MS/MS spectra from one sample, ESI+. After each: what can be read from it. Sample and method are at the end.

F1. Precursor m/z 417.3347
83.092 (4)
93.067 (4)
95.085 (6) C7H11+
119.087 (4)
123.118 (5)
147.117 (4) C11H15+
152.117 (4)
159.114 (11)
161.106 (4)
161.132 (29) C12H17+
173.130 (5)
185.129 (6)
213.162 (4) C16H21+
255.210 (27) C19H27+
256.212 (6)
273.220 (85) C19H29O+
274.224 (14)
285.222 (4) C20H29O+
285.258 (5) C21H33+
297.277 (7) C19H37O2+
309.243 (5) C19H33O3+
309.280 (60) C20H37O2+
309.360 (5)
310.284 (30)
399.329 (4)
415.218 (4)
415.323 (5)
417.337 (100) precursor
-> Tentatively Tigogenin, CC1CCC2(OC1)OC1CC3C4CCC5CC(O)CCC5(C)C4CCC3(C)C1C2C or a related isomer (C27H44O3, [M+H]+). Likely class: Prenol lipids. Retention 7.7 min.
Ranked candidates for C27H44O3 [M+H]+: CC1CCC2(OC1)OC1CC3C4CCC5CCC(O)CC5(C)C4CCC3(C)C1C2C: 0.14; Tigogenin, CC1CCC2(OC1)OC1CC3C4CCC5CC(O)CCC5(C)C4CCC3(C)C1C2C: 0.08; CC1=C(CCC(C)CO)OC2CC3C4CCC5CC(O)CCC5(C)C4CCC3(C)C12: 0.06; not listed: 0.72

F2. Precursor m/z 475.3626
89.059 (25)
95.084 (9) C7H11+
127.105 (5)
133.085 (15)
134.091 (6)
143.114 (6)
146.024 (4)
171.138 (100) C10H19O2+
172.142 (16)
173.151 (4)
176.135 (4)
177.113 (6)
199.169 (50) C12H23O2+
200.160 (10)
221.135 (13)
227.201 (50) C14H27O2+
228.204 (11)
234.170 (5)
235.200 (5)
283.267 (16)
310.756 (6)
311.294 (69) C20H39O2+
312.298 (11)
349.209 (5)
472.294 (5)
472.333 (6)
472.795 (6)
473.316 (6)
-> Best ion formula, uncertain: C26H51O7+. This scan alone may not settle the call. Retention 7.9 min.

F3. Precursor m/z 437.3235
81.068 (1)
83.085 (1) C6H11+
95.088 (1)
98.984 (10)
109.097 (1)
113.106 (1)
118.950 (1)
123.114 (1)
147.118 (1)
177.127 (1) C12H17O+
217.120 (1)
238.751 (1)
271.151 (1) C12H24NaO5+
297.194 (1)
297.255 (1) C22H33+
435.234 (1)
435.486 (1)
437.324 (100) precursor
-> Best ion formula, uncertain: C24H46NaO5+. This ion alone may not settle the call. Retention 7.7 min.

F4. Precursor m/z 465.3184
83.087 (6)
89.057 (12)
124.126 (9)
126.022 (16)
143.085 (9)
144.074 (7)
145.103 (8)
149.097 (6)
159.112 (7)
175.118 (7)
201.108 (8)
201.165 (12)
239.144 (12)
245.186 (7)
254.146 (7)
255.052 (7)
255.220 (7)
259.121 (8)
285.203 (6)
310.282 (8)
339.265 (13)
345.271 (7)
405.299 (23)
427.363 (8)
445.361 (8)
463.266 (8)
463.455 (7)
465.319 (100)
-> Best ion formula, uncertain: C25H46NaO6+. This scan alone may not settle the call. Retention 7.7 min.

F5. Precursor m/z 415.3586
151.075 (100) C9H11O2+
152.080 (12)
177.089 (11) C11H13O2+
191.105 (24) C12H15O2+
192.113 (6)
205.124 (7)
309.278 (6) C20H37O2+
415.355 (5) precursor
-> Best ion formula, uncertain: C28H47O2+. Likely class: Prenol lipids. Retention 7.8 min.
Ranked candidates for C28H46O2 [M+H]+: CC(C)=CCCC(C)CCCC(C)CCCC1(C)CCc2cc(O)c(C)c(C)c2O1: 0.28; CC(C)=CCCC(C)CCCC(C)CCCC1(C)CCc2c(C)c(O)cc(C)c2O1: 0.13; not listed: 0.59

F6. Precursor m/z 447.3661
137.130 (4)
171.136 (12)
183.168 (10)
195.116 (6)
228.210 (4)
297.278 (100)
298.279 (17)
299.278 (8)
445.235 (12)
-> Tentative formulas, best first: C25H51O6+ 0.15. Retention 7.9 min.

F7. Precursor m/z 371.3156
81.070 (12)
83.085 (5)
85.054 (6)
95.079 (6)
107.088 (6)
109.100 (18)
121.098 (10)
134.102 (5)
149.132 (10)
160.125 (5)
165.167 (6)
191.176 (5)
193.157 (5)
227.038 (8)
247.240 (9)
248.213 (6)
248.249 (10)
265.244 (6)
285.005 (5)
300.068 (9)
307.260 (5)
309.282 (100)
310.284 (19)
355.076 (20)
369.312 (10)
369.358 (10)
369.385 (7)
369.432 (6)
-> Best ion formula, uncertain: C22H43O4+. Much of the strong signal is not assigned to this ion. Retention 7.8 min.

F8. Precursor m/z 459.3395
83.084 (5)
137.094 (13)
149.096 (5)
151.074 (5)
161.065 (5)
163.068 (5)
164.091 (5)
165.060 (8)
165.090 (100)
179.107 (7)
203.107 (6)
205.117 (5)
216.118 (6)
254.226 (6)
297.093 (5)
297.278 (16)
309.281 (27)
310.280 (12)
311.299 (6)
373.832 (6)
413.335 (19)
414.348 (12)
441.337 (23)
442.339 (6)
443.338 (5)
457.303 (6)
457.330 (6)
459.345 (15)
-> Mass differences fit CH2O2 to 413.335. By mass alone: 83.084 C6H11+. Retention 7.8 min.

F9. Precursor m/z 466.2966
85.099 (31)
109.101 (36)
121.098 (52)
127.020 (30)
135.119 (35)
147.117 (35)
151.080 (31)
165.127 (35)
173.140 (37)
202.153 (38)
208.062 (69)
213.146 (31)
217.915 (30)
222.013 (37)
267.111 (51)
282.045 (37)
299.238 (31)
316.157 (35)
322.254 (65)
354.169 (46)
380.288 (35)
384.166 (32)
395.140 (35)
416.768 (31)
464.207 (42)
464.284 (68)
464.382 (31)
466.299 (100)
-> Best ion formula, uncertain: C26H44NO4S+. This scan alone may not settle the call. Retention 7.9 min.

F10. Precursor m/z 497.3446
89.059 (18)
90.063 (3)
95.084 (4)
133.085 (23)
171.137 (3) C10H19O2+
177.110 (13)
221.144 (3)
311.294 (75) C20H39O2+
312.296 (13)
494.310 (10)
494.810 (10)
495.325 (5)
495.570 (3)
497.343 (100) precursor
-> Best ion formula, uncertain: C26H50NaO7+. Retention 7.9 min.

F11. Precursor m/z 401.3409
111.119 (5)
137.059 (100) C8H9O2+
151.074 (4) C9H11O2+
163.073 (11)
177.092 (30)
191.105 (10) C12H15O2+
205.124 (6)
401.345 (12)
-> C27H45O2+; most likely C27H44O2 as [M+H]+. No structure assigned. This scan alone may not settle the call. Retention 7.6 min.
Ranked candidates for C27H44O2 [M+H]+: 2,8-dimethyl-2-(4,8,12-trimethyltridecyl)chromen-6-ol, Cc1cc(O)cc2c1OC(C)(CCCC(C)CCCC(C)CCCC(C)C)C=C2: 0.11; CC(=CCCC(C)CCCC1(C)CCc2cc(O)cc(C)c2O1)CCCC(C)C: 0.10; CC(=CCCC1(C)CCc2cc(O)cc(C)c2O1)CCCC(C)CCCC(C)C: 0.07; CC(C)=CCCC(C)CCCC(C)CCCC1(C)CCc2cc(O)cc(C)c2O1: 0.04; not listed: 0.68

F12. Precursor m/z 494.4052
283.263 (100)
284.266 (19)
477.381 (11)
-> Ion formula C26H56NO7+; adduct and structure open. Much of the strong signal is not assigned to this ion. Retention 7.6 min.

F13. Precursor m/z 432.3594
98.983 (15)
150.067 (13) C9H10O2+•
151.075 (47) C9H11O2+
152.075 (7)
177.090 (4) C11H13O2+
191.107 (16)
413.345 (8)
414.348 (100) C26H44N3O+ loss of H2O
415.352 (34)
432.353 (7) precursor
-> Best ion formula, uncertain: C26H46N3O2+. This scan alone may not settle the call. Retention 7.8 min.

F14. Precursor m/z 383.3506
83.086 (7) C6H11+
86.061 (8)
87.042 (8)
89.065 (10)
95.083 (19)
97.101 (7) C7H13+
109.100 (100) C8H13+
110.994 (6)
111.038 (5)
120.064 (6)
127.108 (20)
137.132 (8) C10H17+
145.102 (5)
158.101 (7)
179.144 (6)
193.193 (6) C14H25+
205.192 (7)
227.183 (7)
239.243 (8)
253.165 (5)
263.277 (5)
268.266 (8)
285.251 (7)
321.303 (7)
332.844 (6)
338.340 (25)
381.289 (5)
381.327 (9)
-> Best ion formula, uncertain: C24H47O3+. Retention 7.8 min.

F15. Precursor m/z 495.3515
89.060 (19)
133.086 (28)
177.112 (14)
221.137 (6)
311.294 (100) C20H39O2+
312.297 (23)
-> Best ion formula, uncertain: C24H52N2O6P+. This scan alone may not settle the call. Retention 7.9 min.

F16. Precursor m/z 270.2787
83.085 (1) C6H11+
85.090 (1)
85.101 (2) C6H13+
270.278 (100) precursor
-> C17H36NO+; most likely C17H35NO as [M+H]+. No structure assigned. Retention 7.6 min.
Ranked candidates for C17H35NO [M+H]+: Capsi-amide, CC(=O)NCCCCCCCCCCCCC(C)C: 0.11; not listed: 0.89

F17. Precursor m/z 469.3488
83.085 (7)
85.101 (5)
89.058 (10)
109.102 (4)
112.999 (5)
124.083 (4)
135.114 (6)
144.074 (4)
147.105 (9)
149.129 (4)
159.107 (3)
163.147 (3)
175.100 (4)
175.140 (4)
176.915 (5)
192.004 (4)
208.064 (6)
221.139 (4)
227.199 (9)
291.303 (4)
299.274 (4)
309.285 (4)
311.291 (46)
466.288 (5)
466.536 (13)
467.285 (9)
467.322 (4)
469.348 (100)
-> By mass alone: 163.147 C12H19+, 109.102 C8H13+, 85.101 C6H13+, 83.085 C6H11+. Retention 7.9 min.

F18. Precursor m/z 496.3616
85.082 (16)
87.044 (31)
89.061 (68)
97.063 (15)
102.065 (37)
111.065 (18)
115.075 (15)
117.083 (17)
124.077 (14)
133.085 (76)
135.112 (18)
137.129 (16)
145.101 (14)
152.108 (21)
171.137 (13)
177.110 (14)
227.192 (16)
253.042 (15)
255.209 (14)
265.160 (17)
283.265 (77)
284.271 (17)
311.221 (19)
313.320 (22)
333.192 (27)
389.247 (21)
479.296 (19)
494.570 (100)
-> Best ion formula, uncertain: C28H50NO6+. Retention 7.6 min.

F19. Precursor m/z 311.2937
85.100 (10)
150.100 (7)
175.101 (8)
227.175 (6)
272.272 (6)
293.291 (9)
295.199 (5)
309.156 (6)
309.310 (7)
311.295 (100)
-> C20H39O2+; most likely C20H38O2 as [M+H]+. No structure assigned. Retention 7.9 min.

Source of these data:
Species: Homo sapiens
Acquired on: maXis
Preparation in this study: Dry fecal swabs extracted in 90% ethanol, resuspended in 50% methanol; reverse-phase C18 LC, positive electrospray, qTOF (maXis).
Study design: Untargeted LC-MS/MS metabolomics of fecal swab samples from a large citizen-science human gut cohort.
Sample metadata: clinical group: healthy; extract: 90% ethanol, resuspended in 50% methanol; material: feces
Data set: AmericanGut3K dataset
Tags: Fecal
MassIVE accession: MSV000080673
